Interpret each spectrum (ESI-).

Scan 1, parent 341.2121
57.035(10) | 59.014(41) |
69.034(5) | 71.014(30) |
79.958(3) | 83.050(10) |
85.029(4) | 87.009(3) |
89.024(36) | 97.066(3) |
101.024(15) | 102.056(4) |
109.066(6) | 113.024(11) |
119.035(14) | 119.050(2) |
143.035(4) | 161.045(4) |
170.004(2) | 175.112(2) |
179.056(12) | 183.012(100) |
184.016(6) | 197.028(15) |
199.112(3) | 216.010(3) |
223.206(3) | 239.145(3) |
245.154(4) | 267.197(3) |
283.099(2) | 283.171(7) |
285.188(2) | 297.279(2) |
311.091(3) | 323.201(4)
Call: Likely formula C22H30O3 ([M-H]-, ion C22H29O3-). Collision energy 27.5.
Peaks: m/z 57.035 C3H5O-; m/z 59.014 C2H3O2-; m/z 69.034 C4H5O-; m/z 71.014 C3H3O2-; m/z 83.050 C5H7O-; m/z 89.024 C3H5O3-; m/z 101.024 C4H5O3-; m/z 109.066 C7H9O-; m/z 113.024 C5H5O3-; m/z 245.154 C16H21O2- (loss of C6H8O); m/z 283.171 C19H23O2- (loss of C3H6O)

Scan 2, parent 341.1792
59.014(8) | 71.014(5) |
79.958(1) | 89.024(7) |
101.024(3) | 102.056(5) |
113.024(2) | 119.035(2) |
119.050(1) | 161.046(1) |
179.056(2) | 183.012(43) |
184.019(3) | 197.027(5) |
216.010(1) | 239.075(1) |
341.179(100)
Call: Tentative composition C18H29O4S-. Collision energy 27.5.
Peaks: m/z 59.014 C2H3O2-; m/z 71.014 C3H3O2-; m/z 89.024 C3H5O3-; m/z 101.024 C4H5O3-; m/z 113.024 C5H5O3-; m/z 119.035 C4H7O4-; m/z 183.012 C8H7O3S-; m/z 197.027 C9H9O3S-; m/z 341.179 C18H29O4S- precursor

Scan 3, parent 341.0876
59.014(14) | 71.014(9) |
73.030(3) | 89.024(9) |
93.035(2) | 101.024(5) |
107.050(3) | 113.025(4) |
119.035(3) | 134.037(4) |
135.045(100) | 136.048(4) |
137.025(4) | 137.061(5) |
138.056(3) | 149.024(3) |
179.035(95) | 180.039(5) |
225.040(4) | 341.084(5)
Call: [M-H]- of C15H18O9; probably Caffeic acid 3-glucoside, O=C(O)C=Cc1ccc(O)c(OC2OC(CO)C(O)C(O)C2O)c1 or a near isomer. Likely class: Organooxygen compounds. Collision energy 27.5.
Peaks: m/z 59.014 C2H3O2-; m/z 71.014 C3H3O2-; m/z 89.024 C3H5O3-; m/z 101.024 C4H5O3-; m/z 135.045 C8H7O2-; m/z 137.061 C8H9O2-; m/z 179.035 C9H7O4-
Structure candidates for C15H18O9 [M-H]-, most likely first: 0.10 Glucocaffeic acid, O=C(O)C=Cc1ccc(OC2OC(CO)C(O)C(O)C2O)c(O)c1; 0.10 Caffeic acid hexoside, O=C(C=Cc1ccc(O)c(O)c1)OC1OC(CO)C(O)C(O)C1O; 0.06 Caffeic acid 3-glucoside, O=C(O)C=Cc1ccc(O)c(OC2OC(CO)C(O)C(O)C2O)c1; 0.74 none of these

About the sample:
Organism listed for the study: Adiantum capillus-veneris
MS platform: Q Exactive
Title: Reference metabolome of Adiantum capillus-veneris, several tissues, redundant spectra removed
